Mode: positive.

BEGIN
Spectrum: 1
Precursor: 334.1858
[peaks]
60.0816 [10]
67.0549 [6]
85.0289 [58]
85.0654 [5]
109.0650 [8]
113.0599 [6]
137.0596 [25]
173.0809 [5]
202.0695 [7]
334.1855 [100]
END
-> A weak lead: CAR 8:1;O3, C15H27NO7, [M+H]+. Observed at 281 s.
Peak assignments: 334.1855 C15H28NO7+ (precursor) | 173.0809 C8H13O4+ loss of C7H15NO3 | 137.0596 C8H9O2+ loss of C7H19NO5 | 113.0599 C6H9O2+ | 109.0650 C7H9O+ | 85.0654 C5H9O+ | 85.0289 C4H5O2+ | 67.0549 C5H7+ | 60.0816 C3H10N+

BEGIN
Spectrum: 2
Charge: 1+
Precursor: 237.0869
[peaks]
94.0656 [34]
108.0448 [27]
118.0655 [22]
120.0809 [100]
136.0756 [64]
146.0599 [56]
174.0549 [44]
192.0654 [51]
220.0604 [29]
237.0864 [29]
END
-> [M+H]+ of C11H12N2O4, probably Formylkynurenine, NC(CC(=O)c1ccccc1NC=O)C(=O)O. Observed at 281 s.
Peak assignments: 237.0864 C11H13N2O4+ (precursor) | 220.0604 C11H10NO4+ loss of NH3 | 192.0654 C10H10NO3+ loss of CH3NO | 174.0549 C10H8NO2+ loss of CH5NO2 | 146.0599 C9H8NO+ loss of C2H5NO3 | 136.0756 C8H10NO+ loss of C3H3NO3 | 120.0809 C8H10N+ loss of C3H3NO4 | 118.0655 C8H8N+ loss of C3H5NO4 | 108.0448 C6H6NO+ loss of C5H7NO3 | 94.0656 C6H8N+ loss of C5H5NO4
Candidates for C11H12N2O4 [M+H]+, with the chance of each: 0.89 Formylkynurenine, NC(CC(=O)c1ccccc1NC=O)C(=O)O | 0.11 other

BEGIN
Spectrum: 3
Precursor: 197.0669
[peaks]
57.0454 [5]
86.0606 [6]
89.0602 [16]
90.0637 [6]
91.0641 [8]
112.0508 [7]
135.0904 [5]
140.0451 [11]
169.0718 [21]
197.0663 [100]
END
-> C7H9N4O3+; most likely C7H8N4O3 as [M+H]+. No structure assigned. Observed at 282 s.
Peak assignments: 197.0663 C7H9N4O3+ (precursor) | 169.0718 C6H9N4O2+ loss of CO | 140.0451 C5H6N3O2+ loss of C2H3NO | 112.0508 C4H6N3O+ loss of C3H3NO2 | 86.0606 C4H8NO+ loss of C3HN3O2 | 57.0454 C2H5N2+ loss of C5H4N2O3
Candidates for C7H8N4O3 [M+H]+, with the chance of each: 0.33 1,3-dimethyluric acid, Cn1c(=O)c2[nH]c(=O)[nH]c2n(C)c1=O | 0.09 1,9-dimethyluric acid, Cn1c(=O)[nH]c2c([nH]c(=O)n2C)c1=O | 0.03 1,7-dimethyluric acid, Cn1c(=O)[nH]c2[nH]c(=O)n(C)c2c1=O | 0.03 3,9-dimethyl-4H-purine-2,6,8-trione, CN1C(=O)N=C2C(=O)NC(=O)N(C)C21 | 0.52 other

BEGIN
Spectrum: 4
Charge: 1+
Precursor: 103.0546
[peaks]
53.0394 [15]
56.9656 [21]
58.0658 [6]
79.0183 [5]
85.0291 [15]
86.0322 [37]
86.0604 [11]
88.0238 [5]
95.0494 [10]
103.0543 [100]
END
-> Unknown. Observed at 283 s.

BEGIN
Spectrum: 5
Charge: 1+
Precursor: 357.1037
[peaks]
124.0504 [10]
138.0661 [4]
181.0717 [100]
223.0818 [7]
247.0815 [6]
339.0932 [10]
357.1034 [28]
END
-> Candidate ion formulas, none certain: C13H17N4O8+ (score 0.80, explains 71%). The first would be C13H16N4O8 as [M+H]+. Under C13H17N4O8+: assigned ions: 247.0815 C10H15O7+, 138.0661 C6H8N3O+, 124.0504 C5H6N3O+. Mass differences fit C6H8O6 to 181.0717. Observed at 284 s.

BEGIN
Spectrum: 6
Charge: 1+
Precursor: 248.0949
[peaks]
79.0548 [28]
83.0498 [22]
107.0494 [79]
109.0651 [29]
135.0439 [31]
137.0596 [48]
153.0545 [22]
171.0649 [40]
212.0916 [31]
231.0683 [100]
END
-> Candidate ion formulas, none certain: C10H18NO4S+ (score 0.79, explains 57%). The first would be C10H17NO4S as [M+H]+. Under C10H18NO4S+: main product ions: 231.0683 C10H15O4S+, 212.0916 C10H14NO4+, 171.0649 C8H11O4+, 153.0545 C8H9O3+, 137.0596 C8H9O2+, 135.0439 C8H7O2+, 109.0651 C7H9O+, 107.0494 C7H7O+, 83.0498 C5H7O+, 79.0548 C6H7+. Mass differences fit NH3 to 231.0683. Observed at 284 s.

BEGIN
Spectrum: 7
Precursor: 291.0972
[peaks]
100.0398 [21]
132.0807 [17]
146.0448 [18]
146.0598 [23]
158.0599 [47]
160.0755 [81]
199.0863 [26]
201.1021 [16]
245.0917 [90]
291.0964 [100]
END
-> Mass differences fit CH2O2 to 245.0917. Fragments with one fitting formula: 132.0807 C9H10N+, 100.0398 C4H6NO2+. Observed at 284 s.

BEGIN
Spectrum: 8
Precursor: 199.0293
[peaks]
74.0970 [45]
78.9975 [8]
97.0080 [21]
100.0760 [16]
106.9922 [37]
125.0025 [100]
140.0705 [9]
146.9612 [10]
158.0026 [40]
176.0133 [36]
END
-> Unknown. Observed at 284 s.

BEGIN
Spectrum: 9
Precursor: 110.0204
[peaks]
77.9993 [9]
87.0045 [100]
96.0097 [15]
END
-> Likely magnesium adduct ion: MgC2H4N3O+. A better scan would help confirm this. Observed at 285 s.

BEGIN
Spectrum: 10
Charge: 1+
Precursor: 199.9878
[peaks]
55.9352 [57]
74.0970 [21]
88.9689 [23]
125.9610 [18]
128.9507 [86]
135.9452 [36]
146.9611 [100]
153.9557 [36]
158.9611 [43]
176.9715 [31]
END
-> Likely inorganic or metal-containing ion. Observed at 286 s.

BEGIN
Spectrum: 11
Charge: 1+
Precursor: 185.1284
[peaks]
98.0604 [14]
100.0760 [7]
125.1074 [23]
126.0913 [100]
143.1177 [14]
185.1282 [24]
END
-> [M+H]+ of C9H16N2O2; a weak lead is N-[3-(2-oxopyrrolidin-1-yl)propyl]acetamide, CC(=O)NCCCN1CCCC1=O or something close to it. Observed at 286 s.
Peak assignments: 185.1282 C9H17N2O2+ (precursor) | 143.1177 C7H15N2O+ loss of C2H2O | 126.0913 C7H12NO+ loss of C2H5NO | 125.1074 C7H13N2+ loss of C2H4O2 | 100.0760 C5H10NO+ loss of C4H7NO | 98.0604 C5H8NO+ loss of C4H9NO
Candidates for C9H16N2O2 [M+H]+, with the chance of each: 0.45 N-[3-(2-oxopyrrolidin-1-yl)propyl]acetamide, CC(=O)NCCCN1CCCC1=O | 0.55 other

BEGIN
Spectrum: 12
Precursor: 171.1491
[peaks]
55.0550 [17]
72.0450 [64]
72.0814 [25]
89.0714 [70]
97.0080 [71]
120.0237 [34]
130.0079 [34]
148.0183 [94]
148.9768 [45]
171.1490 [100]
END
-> Ion formula probably C9H19N2O+. This spectrum alone may not be enough to confirm it. Observed at 286 s.

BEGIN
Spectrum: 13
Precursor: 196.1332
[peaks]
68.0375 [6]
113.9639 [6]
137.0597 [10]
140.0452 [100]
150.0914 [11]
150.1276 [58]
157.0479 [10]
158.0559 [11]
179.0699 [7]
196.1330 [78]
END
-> Ion formula probably C11H18NO2+. Observed at 286 s.

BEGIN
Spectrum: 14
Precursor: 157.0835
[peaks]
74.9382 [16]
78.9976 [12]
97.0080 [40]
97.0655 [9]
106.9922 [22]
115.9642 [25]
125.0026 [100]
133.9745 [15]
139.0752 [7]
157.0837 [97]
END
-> Ion formula probably C6H14NaO3+. Much of the strong signal is not assigned to this ion. Observed at 287 s.

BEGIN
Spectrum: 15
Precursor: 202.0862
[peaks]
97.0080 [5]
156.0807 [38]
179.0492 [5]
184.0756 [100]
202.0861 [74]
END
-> Mass differences fit H2O to 184.0756, CH2O2 to 156.0807. Observed at 288 s.

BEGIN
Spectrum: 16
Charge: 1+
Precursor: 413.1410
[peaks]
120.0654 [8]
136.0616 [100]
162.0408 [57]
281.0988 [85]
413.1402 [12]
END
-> [M+H]+ of C15H20N6O8, probably N6-Threonylcarbamoyladenosine, CC(O)C(NC(=O)Nc1ncnc2c1ncn2C1OC(CO)C(O)C1O)C(=O)O. Observed at 289 s.
Peak assignments: 413.1402 C15H21N6O8+ (precursor) | 281.0988 C9H17N2O8+ loss of C6H4N4 | 120.0654 C4H10NO3+ (piece *NC(C(=O)O)C(C)O)
Candidates for C15H20N6O8 [M+H]+, with the chance of each: 0.76 N6-Threonylcarbamoyladenosine, CC(O)C(NC(=O)Nc1ncnc2c1ncn2C1OC(CO)C(O)C1O)C(=O)O | 0.24 other

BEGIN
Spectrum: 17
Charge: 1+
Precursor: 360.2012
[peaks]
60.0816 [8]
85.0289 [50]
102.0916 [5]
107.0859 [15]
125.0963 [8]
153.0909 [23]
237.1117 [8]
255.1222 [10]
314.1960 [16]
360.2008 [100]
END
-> A weak lead: CAR 10:2;O3, C17H29NO7, [M+H]+. Observed at 289 s.
Peak assignments: 360.2008 C17H30NO7+ (precursor) | 153.0909 C9H13O2+ | 125.0963 C8H13O+ | 107.0859 C8H11+ | 102.0916 C5H12NO+ | 85.0289 C4H5O2+ | 60.0816 C3H10N+

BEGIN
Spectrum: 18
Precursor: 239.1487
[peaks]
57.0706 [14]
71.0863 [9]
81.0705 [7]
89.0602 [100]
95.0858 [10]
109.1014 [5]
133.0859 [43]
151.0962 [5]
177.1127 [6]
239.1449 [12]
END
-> [M+H]+ of C10H22O6, probably pentaethylene glycol, OCCOCCOCCOCCOCCO. Observed at 289 s.
Peak assignments: 177.1127 C8H17O4+ (piece *CCOCCOCCOCCO) | 151.0962 C6H15O4+ (piece *OCCOCCOCCO) | 133.0859 C6H13O3+ (piece *CCOCCOCCO) | 109.1014 C8H13+ loss of C2H10O6 | 95.0858 C7H11+ loss of C3H12O6 | 89.0602 C4H9O2+ (piece *CCOCCO) | 81.0705 C6H9+ loss of C4H14O6 | 71.0863 C5H11+ loss of C5H12O6 | 57.0706 C4H9+ loss of C6H14O6
Candidates for C10H22O6 [M+H]+, with the chance of each: 0.87 pentaethylene glycol, OCCOCCOCCOCCOCCO | 0.13 other

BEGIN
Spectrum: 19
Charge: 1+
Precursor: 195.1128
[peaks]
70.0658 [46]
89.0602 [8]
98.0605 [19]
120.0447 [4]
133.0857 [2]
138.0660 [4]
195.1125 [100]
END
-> [M+H]+ of C10H14N2O2; a weak lead is O=C1C2CCCN2C(=O)C2CCCN12 or something close to it. Observed at 290 s.
Peak assignments: 195.1125 C10H15N2O2+ (precursor) | 120.0447 C7H6NO+ loss of C3H9NO | 98.0605 C5H8NO+ loss of C5H7NO | 70.0658 C4H8N+ loss of C6H7NO2
Candidates for C10H14N2O2 [M+H]+, with the chance of each: 0.62 O=C1C2CCCN2C(=O)C2CCCN12 | 0.04 C=CCC1NC(=O)C2CCCN2C1=O | 0.34 other

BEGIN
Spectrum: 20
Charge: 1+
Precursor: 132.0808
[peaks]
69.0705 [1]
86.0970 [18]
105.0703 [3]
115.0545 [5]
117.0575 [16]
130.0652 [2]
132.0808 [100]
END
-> The ion is C9H10N+. Observed at 290 s.
Peak assignments: 132.0808 C9H10N+ (precursor) | 117.0575 C8H7N+• | 115.0545 C9H7+ loss of NH3 | 105.0703 C8H9+ loss of HCN

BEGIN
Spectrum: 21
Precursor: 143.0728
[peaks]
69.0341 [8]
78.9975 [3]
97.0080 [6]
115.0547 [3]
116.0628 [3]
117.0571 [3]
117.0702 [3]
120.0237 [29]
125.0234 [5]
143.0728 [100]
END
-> Mass differences fit HCN to 116.0628. Fragments with one fitting formula: 115.0547 C9H7+, 69.0341 C4H5O+. Observed at 291 s.

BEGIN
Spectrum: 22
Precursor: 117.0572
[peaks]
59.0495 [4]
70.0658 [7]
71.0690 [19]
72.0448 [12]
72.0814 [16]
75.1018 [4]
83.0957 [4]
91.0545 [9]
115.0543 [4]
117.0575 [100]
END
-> Unassigned. Observed at 291 s.

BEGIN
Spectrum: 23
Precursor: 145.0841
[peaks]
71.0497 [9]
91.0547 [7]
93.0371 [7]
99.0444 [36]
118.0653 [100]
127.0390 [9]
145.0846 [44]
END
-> Fragments with one fitting formula: 99.0444 C5H7O2+, 71.0497 C4H7O+. Observed at 291 s.

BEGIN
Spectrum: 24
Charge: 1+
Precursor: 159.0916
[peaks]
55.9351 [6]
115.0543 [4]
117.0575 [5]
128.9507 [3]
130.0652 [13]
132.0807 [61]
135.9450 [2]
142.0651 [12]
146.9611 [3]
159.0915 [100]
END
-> C10H11N2+; most likely C10H10N2 as [M+H]+. No structure assigned. Observed at 292 s.
Peak assignments: 159.0915 C10H11N2+ (precursor) | 142.0651 C10H8N+ loss of NH3 | 132.0807 C9H10N+ loss of HCN | 130.0652 C9H8N+ loss of CH3N | 115.0543 C9H7+ loss of CH4N2
Candidates for C10H10N2 [M+H]+, with the chance of each: 0.15 1,2,3,4-tetrahydropyrrolo[2,3-b]indole, c1ccc2c3c([nH]c2c1)NCC3 | 0.85 other

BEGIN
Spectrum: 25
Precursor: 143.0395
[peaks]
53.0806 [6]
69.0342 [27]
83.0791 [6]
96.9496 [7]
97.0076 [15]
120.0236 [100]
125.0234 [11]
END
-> Fragments with one fitting formula: 69.0342 C4H5O+. Observed at 292 s.

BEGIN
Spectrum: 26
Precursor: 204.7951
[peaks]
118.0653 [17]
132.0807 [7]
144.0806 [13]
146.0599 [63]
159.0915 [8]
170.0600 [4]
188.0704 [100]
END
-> Not annotated. Observed at 292 s.

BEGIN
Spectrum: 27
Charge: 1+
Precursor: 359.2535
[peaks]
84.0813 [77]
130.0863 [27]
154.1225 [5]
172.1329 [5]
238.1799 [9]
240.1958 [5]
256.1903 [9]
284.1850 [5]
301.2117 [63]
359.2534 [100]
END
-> C18H35N2O5+; most likely C18H34N2O5 as [M+H]+. No structure assigned. Observed at 292 s.
Peak assignments: 359.2534 C18H35N2O5+ (precursor) | 240.1958 C14H26NO2+ loss of C4H9NO3 | 238.1799 C14H24NO2+ loss of C4H11NO3 | 172.1329 C9H18NO2+ loss of C9H17NO3 | 154.1225 C9H16NO+ | 130.0863 C6H12NO2+ | 84.0813 C5H10N+

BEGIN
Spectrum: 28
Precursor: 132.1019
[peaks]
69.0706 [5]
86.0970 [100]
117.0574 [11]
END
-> [M+H]+ of C6H13NO2; a weak lead is Isoleucine, CCC(C)C(N)C(=O)O or something close to it. Observed at 293 s.
Peak assignments: 86.0970 C5H12N+ loss of CH2O2 | 69.0706 C5H9+ loss of CH5NO2
Candidates for C6H13NO2 [M+H]+, with the chance of each: 0.64 Isoleucine, CCC(C)C(N)C(=O)O | 0.05 Leucine, CC(C)CC(N)C(=O)O | 0.31 other

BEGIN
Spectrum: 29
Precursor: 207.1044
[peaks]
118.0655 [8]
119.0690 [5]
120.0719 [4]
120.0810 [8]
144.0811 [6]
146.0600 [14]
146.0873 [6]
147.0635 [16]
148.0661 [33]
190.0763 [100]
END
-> Unassigned. Observed at 293 s.

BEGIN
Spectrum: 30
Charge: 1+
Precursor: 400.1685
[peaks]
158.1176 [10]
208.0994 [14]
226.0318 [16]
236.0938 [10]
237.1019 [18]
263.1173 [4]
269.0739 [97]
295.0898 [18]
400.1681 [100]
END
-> The ion is C21H26N3O3S+. Observed at 294 s.

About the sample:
Source: Homo sapiens
Acquired on: Q Exactive Plus
Study design: Demo dataset from two patients with COVID-19, prepared for a feature-based molecular networking workshop.
Clinical group: COVID-19
Project: R COV01 Demo Datasets Workshop GNPS FBMN Patients 17 and 18
Repository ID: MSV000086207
